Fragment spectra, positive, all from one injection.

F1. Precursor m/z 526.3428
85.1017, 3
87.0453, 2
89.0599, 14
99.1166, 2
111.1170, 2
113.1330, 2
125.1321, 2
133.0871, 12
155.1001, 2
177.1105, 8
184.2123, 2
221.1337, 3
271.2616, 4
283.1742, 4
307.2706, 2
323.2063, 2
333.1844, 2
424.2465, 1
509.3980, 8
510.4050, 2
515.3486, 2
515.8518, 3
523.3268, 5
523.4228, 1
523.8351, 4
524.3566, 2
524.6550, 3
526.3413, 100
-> Fragments with one fitting formula: 125.1321 C9H17+, 113.1330 C8H17+, 111.1170 C8H15+, 99.1166 C7H15+, 89.0599 C4H9O2+, 85.1017 C6H13+. Possible markers: 89.0599 (polyethylene glycol unit). It comes off at 406 s.

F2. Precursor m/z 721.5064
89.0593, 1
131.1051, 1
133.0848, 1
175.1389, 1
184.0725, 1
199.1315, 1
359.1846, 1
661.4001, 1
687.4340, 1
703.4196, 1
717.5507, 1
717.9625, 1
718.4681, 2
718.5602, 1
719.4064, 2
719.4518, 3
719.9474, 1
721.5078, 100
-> Best ion formula, uncertain: C36H74NaO12+. Another ion of the same compound would help confirm this. It comes off at 408 s.

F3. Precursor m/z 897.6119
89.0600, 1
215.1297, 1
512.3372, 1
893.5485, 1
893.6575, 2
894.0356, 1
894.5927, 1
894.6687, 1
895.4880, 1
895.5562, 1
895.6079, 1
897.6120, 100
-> Best ion formula, uncertain: C44H90NaO16+. Another ion of the same compound would help confirm this. It comes off at 410 s.

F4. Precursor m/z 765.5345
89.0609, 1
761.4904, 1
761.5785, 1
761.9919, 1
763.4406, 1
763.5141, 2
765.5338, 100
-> Best ion formula, uncertain: C38H78NaO13+. Another ion of the same compound would help confirm this. It comes off at 414 s.

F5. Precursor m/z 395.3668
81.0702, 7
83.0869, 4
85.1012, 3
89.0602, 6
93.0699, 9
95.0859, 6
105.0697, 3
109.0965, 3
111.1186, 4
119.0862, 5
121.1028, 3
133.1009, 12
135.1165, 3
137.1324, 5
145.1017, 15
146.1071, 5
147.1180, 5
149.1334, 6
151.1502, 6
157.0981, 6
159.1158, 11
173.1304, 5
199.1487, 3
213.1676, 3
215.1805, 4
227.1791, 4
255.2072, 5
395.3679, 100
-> Best ion formula, uncertain: C29H47+. It comes off at 415 s.

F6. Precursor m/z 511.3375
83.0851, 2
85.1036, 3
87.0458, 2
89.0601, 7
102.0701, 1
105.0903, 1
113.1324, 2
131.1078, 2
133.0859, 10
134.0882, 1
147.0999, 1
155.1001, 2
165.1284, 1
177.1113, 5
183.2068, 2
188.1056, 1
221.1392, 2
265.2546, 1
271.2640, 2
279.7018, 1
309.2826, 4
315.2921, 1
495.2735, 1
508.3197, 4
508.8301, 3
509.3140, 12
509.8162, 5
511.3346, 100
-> Fragments with one fitting formula: 133.0859 C6H13O3+, 113.1324 C8H17+, 89.0601 C4H9O2+, 83.0851 C6H11+. Possible markers: 133.0859 (polyethylene glycol unit), 89.0601 (polyethylene glycol unit). It comes off at 418 s.

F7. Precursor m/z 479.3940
85.1004, 38 <C6H13+>
87.0802, 7 <C5H11O+>
89.0601, 100
103.0787, 8
113.1306, 9
122.0609, 6
131.1086, 22
133.0857, 27
146.0983, 7
147.1034, 10
169.1948, 15 <C12H25+>
175.0990, 7
177.1107, 16
183.2128, 12
191.1278, 13 <C9H19O4+>
221.1496, 7
227.2385, 12
239.1353, 10
253.1621, 6
271.2612, 25
283.1732, 37
285.2819, 7
297.1962, 8
315.2861, 14
329.3071, 7
374.3256, 7
477.3291, 10
479.3941, 30 <C26H55O7+ (precursor)>
-> Likely formula C26H54O7 ([M+H]+, ion C26H55O7+). A better scan would help confirm this. Confidence 0.74. It comes off at 422 s.
Candidates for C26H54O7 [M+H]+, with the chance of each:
3,6,9,12,15,18-Hexaoxadotriacontan-1-ol, CCCCCCCCCCCCCCOCCOCCOCCOCCOCCOCCO (0.28)
CCCCCCCCCCOCCOCCOCCOCCOCCOCCCCCCO (0.03)
other (0.69)

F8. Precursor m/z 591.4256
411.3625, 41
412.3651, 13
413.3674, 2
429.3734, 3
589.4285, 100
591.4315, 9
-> Likely formula C35H58O7 ([M+H]+, ion C35H59O7+). Much of the strong signal is not assigned to this ion. It comes off at 424 s.
